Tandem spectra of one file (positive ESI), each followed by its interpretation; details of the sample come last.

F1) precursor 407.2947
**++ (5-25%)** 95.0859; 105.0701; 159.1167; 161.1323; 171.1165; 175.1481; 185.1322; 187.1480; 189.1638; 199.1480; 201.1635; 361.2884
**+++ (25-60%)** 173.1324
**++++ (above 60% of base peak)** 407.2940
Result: The ion is C28H39O2+. This scan alone may not settle the call. Confidence 0.97. Observed at 331 s.
Peaks:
95.0859: C7H11+
105.0701: C8H9+
159.1167: C12H15+
161.1323: C12H17+
171.1165: C13H15+
173.1324: C13H17+
175.1481: C13H19+
185.1322: C14H17+
187.1480: C14H19+
189.1638: C14H21+
199.1480: C15H19+
201.1635: C15H21+
361.2884: C27H37+ (loss of CH2O2)
407.2940: C28H39O2+ precursor

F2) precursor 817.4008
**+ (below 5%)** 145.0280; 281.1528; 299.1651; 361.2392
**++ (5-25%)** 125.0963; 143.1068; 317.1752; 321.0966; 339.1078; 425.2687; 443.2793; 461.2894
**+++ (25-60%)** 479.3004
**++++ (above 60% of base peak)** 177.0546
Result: C43H61O15+; most likely C43H60O15 as [M+H]+. No structure assigned. Confidence 0.83. Observed at 294 s.
Peaks:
125.0963: C8H13O+
143.1068: C8H15O2+
145.0280: C9H5O2+
177.0546: C10H9O3+
317.1752: C19H25O4+
321.0966: C16H17O7+
339.1078: C16H19O8+
425.2687: C27H37O4+
443.2793: C27H39O5+
461.2894: C27H41O6+
479.3004: C27H43O7+

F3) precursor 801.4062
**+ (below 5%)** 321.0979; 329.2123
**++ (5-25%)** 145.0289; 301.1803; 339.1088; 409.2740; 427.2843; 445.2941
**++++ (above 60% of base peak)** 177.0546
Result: Best ion formula, uncertain: C43H61O14+. Confidence 0.82. Observed at 295 s.
Peaks:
145.0289: C9H5O2+
177.0546: C10H9O3+
301.1803: C19H25O3+
321.0979: C16H17O7+
339.1088: C16H19O8+
409.2740: C27H37O3+
427.2843: C27H39O4+
445.2941: C27H41O5+

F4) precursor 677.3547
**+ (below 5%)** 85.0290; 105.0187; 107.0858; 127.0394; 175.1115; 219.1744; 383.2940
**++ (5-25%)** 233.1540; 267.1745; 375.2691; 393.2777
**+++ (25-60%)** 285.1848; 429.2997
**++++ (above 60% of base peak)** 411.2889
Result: Best ion formula, uncertain: C36H53O12+. Confidence 0.78. Observed at 325 s.
Peaks:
219.1744: C15H23O+
233.1540: C15H21O2+
267.1745: C19H23O+
285.1848: C19H25O2+
375.2691: C27H35O+
383.2940: C26H39O2+
393.2777: C27H37O2+
411.2889: C27H39O3+
429.2997: C27H41O4+

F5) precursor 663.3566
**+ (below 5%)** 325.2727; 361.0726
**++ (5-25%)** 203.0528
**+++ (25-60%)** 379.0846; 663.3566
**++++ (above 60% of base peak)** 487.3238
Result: Precursor loses C6H8O6 to 487.3238. Formula candidates: C30H56NaO14+ (77% of fragment height). Observed at 346 s.

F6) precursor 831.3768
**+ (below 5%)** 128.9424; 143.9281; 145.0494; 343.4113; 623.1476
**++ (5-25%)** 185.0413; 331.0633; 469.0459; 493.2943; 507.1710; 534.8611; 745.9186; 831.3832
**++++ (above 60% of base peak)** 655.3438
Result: C41H60NaO16+; most likely C41H60O16 as [M+Na]+. No structure assigned. Confidence 0.70. Observed at 332 s.
Candidates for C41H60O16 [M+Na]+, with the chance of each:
C=C1CCC2(C(=O)OC3OC(CO)C(O)C(O)C3O)CCC3(C)C(=CCC4C5(C)CC(O)C(OC6OC(C(=O)O)C(O)C(O)C6O)C(C)(C=O)C5CCC43C)C2C1 (13%)
something else (87%)
Peaks:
145.0494: C6H9O4+
185.0413: C6H10NaO5+
331.0633: C11H16NaO10+
655.3438: C35H52NaO10+
831.3832: C41H60NaO16+ precursor

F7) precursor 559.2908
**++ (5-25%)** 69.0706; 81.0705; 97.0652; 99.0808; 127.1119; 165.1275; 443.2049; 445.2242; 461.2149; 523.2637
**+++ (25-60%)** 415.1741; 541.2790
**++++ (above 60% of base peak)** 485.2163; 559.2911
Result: Best ion formula, uncertain: C31H43O9+. Confidence 0.82. Observed at 313 s.
Peaks:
69.0706: C5H9+
81.0705: C6H9+
97.0652: C6H9O+
99.0808: C6H11O+
127.1119: C8H15O+
165.1275: C11H17O+
415.1741: C23H27O7+
443.2049: C25H31O7+
445.2242: C25H33O7+
485.2163: C27H33O8+ (loss of C4H10O)
541.2790: C31H41O8+ (loss of H2O)
559.2911: C31H43O9+ precursor

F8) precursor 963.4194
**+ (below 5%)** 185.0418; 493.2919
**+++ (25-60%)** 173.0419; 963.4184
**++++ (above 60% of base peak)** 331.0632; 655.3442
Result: Best ion formula, uncertain: C46H68NaO20+. Confidence 0.74. Observed at 330 s.
Peaks:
173.0419: C5H10NaO5+
331.0632: C11H16NaO10+
655.3442: C35H52NaO10+
963.4184: C46H68NaO20+ precursor

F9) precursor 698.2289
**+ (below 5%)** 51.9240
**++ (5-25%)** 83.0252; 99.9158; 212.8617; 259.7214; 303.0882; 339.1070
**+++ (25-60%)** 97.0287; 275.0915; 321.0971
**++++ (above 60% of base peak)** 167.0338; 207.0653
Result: Formula candidates: C31H40NO17+ (79% of fragment height). If right, neutral C31H36O17, [M+NH4]+. If C31H40NO17+: main product ions: 339.1070 C16H19O8+, 321.0971 C16H17O7+, 303.0882 C16H15O6+, 275.0915 C15H15O5+, 207.0653 C11H11O4+, 167.0338 C8H7O4+, 97.0287 C5H5O2+. Observed at 299 s.

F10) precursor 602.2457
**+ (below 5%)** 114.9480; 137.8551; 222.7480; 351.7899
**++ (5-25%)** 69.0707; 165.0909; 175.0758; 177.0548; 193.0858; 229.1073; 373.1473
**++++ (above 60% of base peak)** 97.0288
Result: Formula candidates: C27H40NO14+ (75% of fragment height). If right, neutral C27H36O14, [M+NH4]+. If C27H40NO14+: peaks explained: 229.1073 C11H17O5+, 193.0858 C11H13O3+, 177.0548 C10H9O3+, 175.0758 C11H11O2+, 165.0909 C10H13O2+, 97.0288 C5H5O2+, 69.0707 C5H9+. Observed at 326 s.

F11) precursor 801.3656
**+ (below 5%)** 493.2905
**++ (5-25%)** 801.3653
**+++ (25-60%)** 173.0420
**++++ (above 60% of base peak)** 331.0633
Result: Best ion formula, uncertain: C40H58NaO15+. Confidence 0.81. Observed at 397 s.
Peaks:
173.0420: C5H10NaO5+
331.0633: C11H16NaO10+
493.2905: C29H42NaO5+
801.3653: C40H58NaO15+ precursor

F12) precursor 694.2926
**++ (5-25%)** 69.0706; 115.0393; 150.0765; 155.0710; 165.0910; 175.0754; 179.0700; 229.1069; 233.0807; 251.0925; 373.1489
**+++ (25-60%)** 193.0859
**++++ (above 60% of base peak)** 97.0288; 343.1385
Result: Formula candidates: C30H48NO17+ (97% of fragment height). If right, neutral C30H44O17, [M+NH4]+. If C30H48NO17+: fragments: 373.1489 C17H25O9+, 343.1385 C16H23O8+, 251.0925 C13H15O5+, 233.0807 C13H13O4+, 229.1069 C11H17O5+, 193.0859 C11H13O3+, 179.0700 C10H11O3+, 175.0754 C11H11O2+, 165.0910 C10H13O2+, 155.0710 C8H11O3+, 150.0765 C5H12NO4+, 115.0393 C5H7O3+, 97.0288 C5H5O2+, 69.0706 C5H9+. Observed at 318 s.

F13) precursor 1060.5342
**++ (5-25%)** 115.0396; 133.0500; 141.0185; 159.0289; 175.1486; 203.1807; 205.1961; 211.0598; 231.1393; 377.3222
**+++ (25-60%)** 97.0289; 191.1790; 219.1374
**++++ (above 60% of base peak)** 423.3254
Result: C51H82NO22+; most likely C51H78O22 as [M+NH4]+. No structure assigned. Confidence 0.81. Observed at 343 s.
Candidates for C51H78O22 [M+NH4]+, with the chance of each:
CC(C)(O)CC(=O)OC1CC2(C)C(=CCC3C4(C)CCC(OC5OC(C(=O)O)C(O)C(OC6OCC(O)C(O)C6O)C5OC5OCC(O)C(O)C5O)C(C)(C)C4CCC32C)C2CC(C)(C(=O)O)CCC12C(=O)O (8%)
C=C1CCC2(C(=O)OC3OC(C(=O)O)C(O)C(O)C3O)CCC3(C)C(=CCC4C5(C)CCC(OC6OCC(O)C(OC7OC(CO)C(O)C(O)C7O)C6OC6OCC(O)C(O)C6O)C(C)(C)C5CCC43C)C2C1 (in silico) (5%)
something else (87%)
Peaks:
97.0289: C5H5O2+
115.0396: C5H7O3+
133.0500: C5H9O4+
141.0185: C6H5O4+
159.0289: C6H7O5+
175.1486: C13H19+
191.1790: C14H23+
203.1807: C15H23+
205.1961: C15H25+
211.0598: C10H11O5+
219.1374: C14H19O2+
231.1393: C15H19O2+
377.3222: C28H41+
423.3254: C29H43O2+

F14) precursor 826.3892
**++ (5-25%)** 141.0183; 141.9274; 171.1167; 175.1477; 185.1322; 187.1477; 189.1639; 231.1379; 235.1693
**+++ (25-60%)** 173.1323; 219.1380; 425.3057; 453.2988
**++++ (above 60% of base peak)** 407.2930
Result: C40H60NO17+; most likely C40H56O17 as [M+NH4]+. No structure assigned. This scan alone may not settle the call. Confidence 0.73. Observed at 391 s.
Peaks:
141.0183: C6H5O4+
171.1167: C13H15+
173.1323: C13H17+
175.1477: C13H19+
185.1322: C14H17+
187.1477: C14H19+
189.1639: C14H21+
219.1380: C14H19O2+
231.1379: C15H19O2+
235.1693: C15H23O2+
407.2930: C28H39O2+
425.3057: C28H41O3+
453.2988: C29H41O4+

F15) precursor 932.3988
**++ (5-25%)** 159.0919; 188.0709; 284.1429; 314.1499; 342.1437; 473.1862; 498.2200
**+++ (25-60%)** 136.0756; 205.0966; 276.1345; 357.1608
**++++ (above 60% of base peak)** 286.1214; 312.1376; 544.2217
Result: Best ion formula, uncertain: C52H58N3O13+. Another ion of the same compound would help confirm this. Confidence 0.66. Observed at 321 s.
Peaks:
136.0756: C8H10NO+
159.0919: C10H11N2+
188.0709: C11H10NO2+
205.0966: C11H13N2O2+
276.1345: C14H18N3O3+
284.1429: C21H18N+
286.1214: C17H18O4+•
312.1376: C22H18NO+
314.1499: C17H20N3O3+
342.1437: C18H20N3O4+
357.1608: C23H21N2O2+
473.1862: C31H25N2O3+
544.2217: C34H30N3O4+

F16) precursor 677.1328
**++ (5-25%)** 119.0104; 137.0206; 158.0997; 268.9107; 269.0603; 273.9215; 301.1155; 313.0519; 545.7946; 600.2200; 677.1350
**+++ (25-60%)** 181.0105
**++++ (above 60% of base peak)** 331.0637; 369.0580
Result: Best ion formula, uncertain: C28H30NaO18+. Confidence 0.89. Observed at 276 s.
Peaks:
119.0104: C5H4NaO2+
137.0206: C5H6NaO3+
181.0105: C6H6NaO5+
313.0519: C11H14NaO9+
331.0637: C11H16NaO10+
369.0580: C17H14NaO8+
677.1350: C28H30NaO18+ precursor

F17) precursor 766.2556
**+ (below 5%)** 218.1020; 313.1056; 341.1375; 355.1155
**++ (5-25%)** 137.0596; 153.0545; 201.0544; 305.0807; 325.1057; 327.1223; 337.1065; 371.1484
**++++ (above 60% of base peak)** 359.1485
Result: Best ion formula, uncertain: C33H45NNaO18+. Another ion of the same compound would help confirm this. Confidence 0.71. Observed at 297 s.
Peaks:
137.0596: C8H9O2+
153.0545: C8H9O3+
201.0544: C12H9O3+
305.0807: C19H13O4+

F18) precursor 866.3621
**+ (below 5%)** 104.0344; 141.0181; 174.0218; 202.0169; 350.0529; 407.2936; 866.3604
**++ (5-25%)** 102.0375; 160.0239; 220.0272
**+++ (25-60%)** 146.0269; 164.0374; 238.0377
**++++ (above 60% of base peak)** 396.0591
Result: Best ion formula, uncertain: C42H60NO16S+. Confidence 0.51. Observed at 405 s.
Peaks:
102.0375: C4H8NS+
141.0181: C6H5O4+
146.0269: C5H8NO2S+
160.0239: C5H6NO5+
164.0374: C5H10NO3S+
174.0218: C6H8NO3S+
220.0272: C7H10NO5S+
238.0377: C7H12NO6S+
396.0591: C13H18NO11S+
866.3604: C42H60NO16S+ precursor

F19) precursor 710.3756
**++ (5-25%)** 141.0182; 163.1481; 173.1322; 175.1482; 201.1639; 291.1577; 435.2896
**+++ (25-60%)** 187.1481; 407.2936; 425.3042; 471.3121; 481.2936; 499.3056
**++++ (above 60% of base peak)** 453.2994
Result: C36H56NO13+; most likely C36H52O13 as [M+NH4]+. No structure assigned. Confidence 0.83. Observed at 336 s.
Peaks:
141.0182: C6H5O4+
163.1481: C12H19+
173.1322: C13H17+
175.1482: C13H19+
187.1481: C14H19+
201.1639: C15H21+
407.2936: C28H39O2+
425.3042: C28H41O3+
435.2896: C29H39O3+
453.2994: C29H41O4+
471.3121: C29H43O5+
481.2936: C30H41O5+
499.3056: C30H43O6+

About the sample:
Species: Atriplex canescens
Mass spectrometer: Orbitrap Fusion
Study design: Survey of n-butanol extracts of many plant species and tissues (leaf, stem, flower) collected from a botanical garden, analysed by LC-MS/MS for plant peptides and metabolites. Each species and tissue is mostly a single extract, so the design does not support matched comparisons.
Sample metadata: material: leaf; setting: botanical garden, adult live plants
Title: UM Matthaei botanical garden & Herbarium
